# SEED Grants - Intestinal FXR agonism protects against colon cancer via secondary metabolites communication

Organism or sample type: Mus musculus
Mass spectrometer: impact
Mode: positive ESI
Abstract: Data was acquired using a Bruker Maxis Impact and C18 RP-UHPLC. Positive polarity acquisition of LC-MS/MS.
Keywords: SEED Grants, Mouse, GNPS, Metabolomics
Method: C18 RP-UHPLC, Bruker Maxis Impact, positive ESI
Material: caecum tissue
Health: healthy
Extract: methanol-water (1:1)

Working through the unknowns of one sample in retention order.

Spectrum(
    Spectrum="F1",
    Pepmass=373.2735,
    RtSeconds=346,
    peak_list=[(107.085, 0.38, "C8H11+"), (119.084, 0.21), (121.100, 0.19, "C9H13+"), (123.081, 0.19, "C8H11O+"), (133.100, 0.44, "C10H13+"), (135.118, 0.20, "C10H15+"), (145.101, 0.26, "C11H13+"), (147.118, 0.27, "C11H15+"), (157.100, 0.20), (159.116, 0.37, "C12H15+"), (161.132, 0.28, "C12H17+"), (173.135, 0.23), (183.115, 0.18), (199.147, 0.25), (201.163, 0.25, "C15H21+"), (213.163, 0.24, "C16H21+"), (215.177, 0.22), (227.179, 0.60, "C17H23+"), (245.187, 0.27), (337.251, 1.00, "C24H33O+ (2 H2O lost)"), (355.262, 0.88, "C24H35O2+ (H2O lost)"), (356.268, 0.20)]
)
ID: Likely formula C24H36O3 ([M+H]+, ion C24H37O3+). Likely class: Steroids and steroid derivatives. Confidence 0.71.

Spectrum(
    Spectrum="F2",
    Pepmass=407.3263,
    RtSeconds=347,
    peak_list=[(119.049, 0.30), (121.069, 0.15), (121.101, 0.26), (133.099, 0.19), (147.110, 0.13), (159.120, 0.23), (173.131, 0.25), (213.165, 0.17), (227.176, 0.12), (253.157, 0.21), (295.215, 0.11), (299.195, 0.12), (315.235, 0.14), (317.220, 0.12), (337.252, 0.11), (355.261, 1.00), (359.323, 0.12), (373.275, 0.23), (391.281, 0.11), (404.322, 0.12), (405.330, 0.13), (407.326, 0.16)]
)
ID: Composition C24H43N2O3+; not identified further. This scan alone may not settle the call. Some main peaks are unassigned, so the spectrum may be mixed.

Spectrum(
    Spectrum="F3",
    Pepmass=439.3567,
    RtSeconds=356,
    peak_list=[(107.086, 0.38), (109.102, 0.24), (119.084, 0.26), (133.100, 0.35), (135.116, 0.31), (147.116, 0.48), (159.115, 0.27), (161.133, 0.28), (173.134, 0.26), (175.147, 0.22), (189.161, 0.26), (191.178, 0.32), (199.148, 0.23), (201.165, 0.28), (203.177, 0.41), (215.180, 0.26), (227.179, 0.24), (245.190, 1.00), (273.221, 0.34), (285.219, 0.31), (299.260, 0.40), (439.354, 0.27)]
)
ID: Composition C30H47O2+; not identified further.

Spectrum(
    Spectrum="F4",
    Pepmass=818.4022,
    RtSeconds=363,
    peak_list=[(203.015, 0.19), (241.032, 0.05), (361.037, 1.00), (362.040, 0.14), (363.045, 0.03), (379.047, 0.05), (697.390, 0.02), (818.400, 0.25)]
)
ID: Best ion formula, uncertain: C41H62NaO15+. The selected precursor is its M+1 isotope peak. Confidence 0.59.

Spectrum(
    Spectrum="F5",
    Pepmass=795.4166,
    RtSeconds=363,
    peak_list=[(141.018, 0.40, "C6H5O4+"), (159.029, 0.19, "C6H7O5+"), (171.029, 0.13, "C7H7O5+"), (177.036, 0.07), (189.163, 0.17, "C14H21+"), (191.179, 1.00, "C14H23+"), (192.184, 0.07), (203.179, 0.80, "C15H23+"), (204.181, 0.16), (205.197, 0.20), (217.034, 0.11, "C8H9O7+"), (217.193, 0.11), (221.189, 0.14, "C15H25O+"), (235.168, 0.11, "C15H23O2+"), (245.029, 0.20, "C9H9O8+"), (247.169, 0.08, "C16H23O2+"), (249.184, 0.44, "C16H25O2+"), (263.040, 0.20, "C9H11O9+"), (281.051, 0.12, "C9H13O10+"), (393.356, 0.12), (439.355, 0.88, "C30H47O2+"), (440.361, 0.25)]
)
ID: [M+H]+ of C41H62O15; a weak lead is Betavulgaroside IV, CC1(C)CCC2(C(=O)O)CCC3(C)C(=CCC4C5(C)CCC(OC6OC(C(=O)O)C(O)C(OC(OCC(=O)O)C(O)C(=O)O)C6O)C(C)(C)C5CCC43C)C2C1 or something close to it. Confidence 0.69.
Chance of each structure for C41H62O15 [M+H]+: Betavulgaroside IV, CC1(C)CCC2(C(=O)O)CCC3(C)C(=CCC4C5(C)CCC(OC6OC(C(=O)O)C(O)C(OC(OCC(=O)O)C(O)C(=O)O)C6O)C(C)(C)C5CCC43C)C2C1: 69%; other: 31%

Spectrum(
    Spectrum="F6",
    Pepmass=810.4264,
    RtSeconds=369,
    peak_list=[(129.102, 0.05), (135.116, 0.08, "C10H15+"), (137.131, 0.06, "C10H17+"), (149.133, 0.11), (177.164, 0.17, "C13H21+"), (189.163, 0.23, "C14H21+"), (191.180, 0.40, "C14H23+"), (192.182, 0.10), (201.164, 0.39, "C15H21+"), (203.178, 0.30, "C15H23+"), (205.195, 0.54, "C15H25+"), (206.198, 0.09), (215.182, 0.09), (217.195, 0.12, "C16H25+"), (235.170, 0.09), (245.230, 0.05), (247.170, 0.25), (249.182, 0.09), (261.183, 0.24), (393.353, 0.16), (439.355, 1.00, "C30H47O2+"), (440.359, 0.32)]
)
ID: Best ion formula, uncertain: C41H64NO15+. Confidence 0.62.
Chance of each structure for C41H60O15 [M+NH4]+: Betavulgaroside II, CC1(C)CCC2(C(=O)O)CCC3(C)C(=CCC4C5(C)CCC(OC6OC(C(=O)O)C7OC(O)(C(=O)O)C(OCC(=O)O)OC7C6O)C(C)(C)C5CCC43C)C2C1: 19%; CC1(C)CCC2(C(=O)OC3OC(C(=O)O)C(O)C(O)C3O)CCC3(C)C(=CCC4C5(C)CCC(OC6OC(C(=O)O)C(=O)OC6O)C(C)(C)C5CCC43C)C2C1 (in silico): 3%; other: 78%

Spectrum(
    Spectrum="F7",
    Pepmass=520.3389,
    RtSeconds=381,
    peak_list=[(86.091, 0.07), (91.056, 0.07), (116.988, 0.07), (121.071, 0.08), (129.073, 0.07), (161.132, 0.12, "C12H17+"), (164.073, 0.07), (175.145, 0.16), (184.074, 1.00, "C5H15NO4P+"), (200.080, 0.08), (244.174, 0.09), (259.205, 0.07, "C18H27O+"), (292.108, 0.08), (329.192, 0.07), (331.066, 0.08), (391.311, 0.07), (407.670, 0.08), (444.081, 0.08), (453.303, 0.07), (465.837, 0.08), (474.182, 0.07), (517.295, 0.08)]
)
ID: Tentatively the lipid LPC 18:2 (C26H50NO7P, [M+H]+). Confidence 0.59.

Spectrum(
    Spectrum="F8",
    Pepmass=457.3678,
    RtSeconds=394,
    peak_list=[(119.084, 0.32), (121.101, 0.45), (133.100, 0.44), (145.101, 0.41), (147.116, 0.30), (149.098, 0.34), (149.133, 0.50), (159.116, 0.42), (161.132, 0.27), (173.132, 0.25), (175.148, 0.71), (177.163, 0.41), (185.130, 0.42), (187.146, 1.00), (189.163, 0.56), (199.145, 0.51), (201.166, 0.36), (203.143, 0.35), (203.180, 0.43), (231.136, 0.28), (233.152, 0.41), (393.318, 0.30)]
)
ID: Composition C30H49O3+; not identified further.

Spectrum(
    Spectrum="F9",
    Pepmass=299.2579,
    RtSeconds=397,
    peak_list=[(79.054, 0.21, "C6H7+"), (81.071, 0.33), (91.055, 0.36, "C7H7+"), (93.070, 0.42, "C7H9+"), (95.086, 0.78, "C7H11+"), (97.103, 0.29), (105.070, 0.45, "C8H9+"), (107.085, 0.95, "C8H11+"), (109.101, 1.00, "C8H13+"), (119.085, 0.58, "C9H11+"), (121.102, 0.56), (123.116, 0.35), (125.097, 0.21), (133.100, 0.94), (135.117, 0.39, "C10H15+"), (137.094, 0.21), (139.111, 0.18, "C9H15O+"), (147.116, 0.50, "C11H15+"), (149.134, 0.40), (161.131, 0.38, "C12H17+"), (175.147, 0.34), (245.226, 0.25, "C18H29+ (3 H2O lost)")]
)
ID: Composition C18H35O3+; not identified further. This scan alone may not settle the call. Confidence 0.98.

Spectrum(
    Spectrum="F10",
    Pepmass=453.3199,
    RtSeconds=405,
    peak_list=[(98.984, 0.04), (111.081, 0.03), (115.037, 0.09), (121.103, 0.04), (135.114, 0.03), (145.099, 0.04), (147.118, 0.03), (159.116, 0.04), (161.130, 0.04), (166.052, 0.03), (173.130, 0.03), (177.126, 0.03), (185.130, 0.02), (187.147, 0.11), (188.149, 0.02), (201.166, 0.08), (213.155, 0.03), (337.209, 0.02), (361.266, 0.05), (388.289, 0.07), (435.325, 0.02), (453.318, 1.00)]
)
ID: Best ion formula, uncertain: C26H45O6+.

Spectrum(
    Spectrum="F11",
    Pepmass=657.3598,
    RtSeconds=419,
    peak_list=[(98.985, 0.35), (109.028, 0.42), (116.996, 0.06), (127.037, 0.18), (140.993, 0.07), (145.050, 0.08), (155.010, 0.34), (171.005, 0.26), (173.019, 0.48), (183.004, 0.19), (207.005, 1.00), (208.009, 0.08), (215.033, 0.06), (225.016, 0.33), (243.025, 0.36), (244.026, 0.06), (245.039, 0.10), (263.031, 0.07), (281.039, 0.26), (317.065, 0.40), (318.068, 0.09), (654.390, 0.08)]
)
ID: Fragments with one fitting formula: 145.050 C6H9O4+, 109.028 C6H5O2+.

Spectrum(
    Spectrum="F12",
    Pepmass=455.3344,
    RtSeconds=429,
    peak_list=[(105.073, 0.01), (109.101, 0.01, "C8H13+"), (115.037, 0.11, "C3H8NaO3+"), (133.099, 0.01), (149.134, 0.01), (161.131, 0.01), (177.163, 0.01, "C13H21+"), (188.150, 0.01), (201.160, 0.01), (221.156, 0.01), (285.180, 0.01), (323.223, 0.01), (363.283, 0.02), (364.290, 0.01), (408.340, 0.01), (436.321, 0.01), (437.321, 0.01, "C24H46NaO5+ (H2O lost)"), (455.333, 1.00, "precursor")]
)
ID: Best ion formula, uncertain: C24H48NaO6+. Confidence 0.56.

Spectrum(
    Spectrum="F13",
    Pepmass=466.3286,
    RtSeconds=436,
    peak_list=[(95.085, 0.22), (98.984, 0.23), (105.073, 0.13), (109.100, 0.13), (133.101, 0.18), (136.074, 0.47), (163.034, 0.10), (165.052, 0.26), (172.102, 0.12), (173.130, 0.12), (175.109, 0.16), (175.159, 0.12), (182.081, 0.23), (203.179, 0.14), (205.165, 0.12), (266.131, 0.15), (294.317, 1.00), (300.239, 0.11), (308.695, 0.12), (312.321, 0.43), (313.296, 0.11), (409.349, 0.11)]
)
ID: Best ion formula, uncertain: C23H49NO6P+.

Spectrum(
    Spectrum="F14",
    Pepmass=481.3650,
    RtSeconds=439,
    peak_list=[(95.086, 0.06, "C7H11+"), (121.100, 0.06), (133.101, 0.09, "C10H13+"), (135.117, 0.09, "C10H15+"), (145.102, 0.07, "C11H13+"), (149.133, 0.08, "C11H17+"), (161.132, 0.10, "C12H17+"), (163.146, 0.14), (175.147, 0.08, "C13H19+"), (177.163, 0.10, "C13H21+"), (189.163, 0.10, "C14H21+"), (201.162, 0.09), (203.177, 0.14), (215.180, 0.09), (217.193, 0.06), (221.189, 0.11, "C15H25O+"), (229.195, 0.13, "C17H25+"), (233.190, 0.06, "C16H25O+"), (247.204, 0.09), (423.361, 0.21, "C30H47O+ (H3NaO2 lost)"), (441.375, 0.12), (481.364, 1.00, "precursor")]
)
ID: Likely formula C30H50O3 ([M+Na]+, ion C30H50NaO3+). Confidence 0.85.

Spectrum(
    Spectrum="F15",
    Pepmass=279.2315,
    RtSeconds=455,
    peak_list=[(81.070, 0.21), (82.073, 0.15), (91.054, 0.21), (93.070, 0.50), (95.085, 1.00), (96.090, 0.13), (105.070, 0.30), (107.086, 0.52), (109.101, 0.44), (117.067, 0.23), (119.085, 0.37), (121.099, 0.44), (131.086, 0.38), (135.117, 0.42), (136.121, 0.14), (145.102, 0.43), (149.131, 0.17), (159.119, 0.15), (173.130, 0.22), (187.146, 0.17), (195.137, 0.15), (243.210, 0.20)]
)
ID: Composition C18H31O2+; not identified further. This scan alone may not settle the call.

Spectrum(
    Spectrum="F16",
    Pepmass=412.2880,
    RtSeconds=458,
    peak_list=[(84.955, 0.03), (93.067, 0.05), (95.086, 0.09, "C7H11+"), (97.064, 0.06, "C6H9O+"), (102.053, 0.13), (104.053, 0.36, "C4H10NS+"), (105.069, 0.04), (109.100, 0.05), (119.085, 0.04), (121.097, 0.04), (133.031, 0.53, "C5H9O2S+"), (133.102, 0.03), (134.033, 0.05), (137.130, 0.05), (150.058, 1.00, "C5H12NO2S+"), (151.062, 0.15), (161.130, 0.08), (175.150, 0.05, "C10H23S+"), (318.282, 0.17), (322.927, 0.03), (364.285, 0.55, "C22H38NO3+ (CH4S lost)"), (365.290, 0.11)]
)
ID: Tentatively the lipid FA 18:2 amide of methionine (C23H41NO3S, [M+H]+). Confidence 0.59.

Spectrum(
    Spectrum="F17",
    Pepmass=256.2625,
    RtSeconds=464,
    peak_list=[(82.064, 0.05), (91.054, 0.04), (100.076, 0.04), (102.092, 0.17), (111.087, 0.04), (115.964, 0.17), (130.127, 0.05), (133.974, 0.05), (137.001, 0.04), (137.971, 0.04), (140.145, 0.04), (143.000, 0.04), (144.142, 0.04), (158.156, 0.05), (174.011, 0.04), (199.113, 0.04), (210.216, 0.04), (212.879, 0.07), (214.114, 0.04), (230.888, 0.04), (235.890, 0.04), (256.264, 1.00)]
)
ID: Best ion formula, uncertain: C16H34NO+. This scan alone may not settle the call.

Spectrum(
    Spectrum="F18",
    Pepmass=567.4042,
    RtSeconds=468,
    peak_list=[(127.037, 0.16), (133.102, 0.16, "C10H13+"), (145.048, 0.27, "C6H9O4+"), (147.118, 0.24, "C11H15+"), (149.131, 0.21), (159.117, 0.28, "C12H15+"), (161.131, 0.32), (173.130, 0.20), (175.148, 0.28, "C13H19+"), (177.165, 0.41), (187.147, 0.14, "C14H19+"), (189.162, 0.22), (201.163, 0.85, "C15H21+"), (203.178, 0.83, "C15H23+"), (215.180, 0.32, "C16H23+"), (217.191, 0.26), (229.196, 0.30, "C17H25+"), (243.208, 0.18), (257.224, 0.13), (269.228, 0.25), (423.361, 1.00, "C30H47O+"), (424.364, 0.33)]
)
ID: Best ion formula, uncertain: C36H55O5+. This scan alone may not settle the call. Confidence 0.82.

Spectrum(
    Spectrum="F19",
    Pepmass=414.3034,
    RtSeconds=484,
    peak_list=[(50.003, 0.08, "C3N+"), (95.086, 0.15), (102.056, 0.09), (104.052, 0.55, "C4H10NS+"), (106.079, 0.11), (112.079, 0.10), (120.082, 0.12), (133.031, 1.00, "C5H9O2S+"), (133.069, 0.09, "C6H13OS+"), (134.037, 0.21), (135.122, 0.08), (147.114, 0.08), (150.059, 0.87, "C5H12NO2S+"), (150.136, 0.10), (151.052, 0.08), (152.052, 0.10, "C8H10NS+"), (229.193, 0.09), (243.797, 0.08), (275.055, 0.08), (320.296, 0.23), (366.299, 0.45, "C22H40NO3+ (CH4S lost)"), (367.299, 0.25)]
)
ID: Probably FA 18:1 amide of methionine, C23H43NO3S, as [M+H]+. This scan alone may not settle the call. Confidence 0.71.

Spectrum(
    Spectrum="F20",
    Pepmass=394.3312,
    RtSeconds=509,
    peak_list=[(95.084, 0.06), (96.082, 0.03, "C6H10N+"), (108.080, 0.04, "C7H10N+"), (110.061, 0.02), (111.042, 0.04), (112.077, 0.09), (122.061, 0.04), (128.070, 0.25, "C6H10NO2+"), (129.078, 0.03), (137.133, 0.03), (138.094, 0.03), (140.070, 0.83, "C7H10NO2+"), (141.072, 0.03), (166.085, 0.08), (266.284, 0.15, "C18H36N+"), (316.298, 0.08), (331.321, 0.02), (332.338, 0.02), (366.333, 0.02), (376.322, 0.08), (377.325, 0.04), (394.331, 1.00, "precursor")]
)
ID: Composition C24H44NO3+; not identified further. This scan alone may not settle the call. Confidence 0.97.

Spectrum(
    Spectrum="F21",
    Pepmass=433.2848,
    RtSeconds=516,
    peak_list=[(188.107, 0.63, "C12H14NO+"), (202.122, 0.17, "C13H16NO+"), (203.116, 0.26), (214.123, 0.16, "C14H16NO+"), (216.137, 1.00, "C14H18NO+"), (217.140, 0.15), (231.149, 0.44, "C14H19N2O+"), (232.152, 0.15), (349.191, 0.12, "C22H25N2O2+ (C6H12 lost)"), (361.193, 0.13), (362.200, 0.11), (363.211, 0.08), (372.198, 0.11), (375.206, 0.89, "C24H27N2O2+ (C4H10 lost)"), (376.211, 0.27), (377.222, 0.28, "C24H29N2O2+ (C4H8 lost)"), (389.223, 0.09), (403.238, 0.13, "C26H31N2O2+ (C2H6 lost)"), (416.259, 0.16, "C28H34NO2+ (NH3 lost)"), (417.257, 0.14), (418.261, 0.13, "C27H34N2O2+•"), (433.283, 0.59, "precursor")]
)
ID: Likely CCOc1ccc2c(c1)C(C)=CC(C)(C)N2c1cc(OCC)cc2c1NC(C)(C)C=C2C (C28H36N2O2, [M+H]+). Likely class: Quinolines and derivatives. Confidence 0.72.
Chance of each structure for C28H36N2O2 [M+H]+: CCOc1ccc2c(c1)C(C)=CC(C)(C)N2c1cc(OCC)cc2c1NC(C)(C)C=C2C: 72%; other: 28%

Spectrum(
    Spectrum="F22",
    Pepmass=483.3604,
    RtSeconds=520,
    peak_list=[(81.081, 0.06), (139.056, 0.05), (141.071, 0.06), (172.074, 0.11), (199.150, 0.05), (202.084, 0.06), (217.116, 0.05), (230.054, 0.06), (254.193, 0.05, "C15H28NS+"), (266.285, 0.23), (307.238, 0.06, "C18H31N2O2+"), (308.246, 0.06), (324.272, 1.00, "C20H38NS+"), (325.269, 0.28), (350.058, 0.07), (380.353, 0.21), (381.354, 0.08), (386.973, 0.06), (392.824, 0.06), (426.826, 0.05), (437.353, 0.06), (483.360, 0.29, "precursor")]
)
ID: Likely formula C27H50N2O3S ([M+H]+, ion C27H51N2O3S+). Likely class: Carboxylic acids and derivatives. This scan alone may not settle the call. Confidence 0.88.
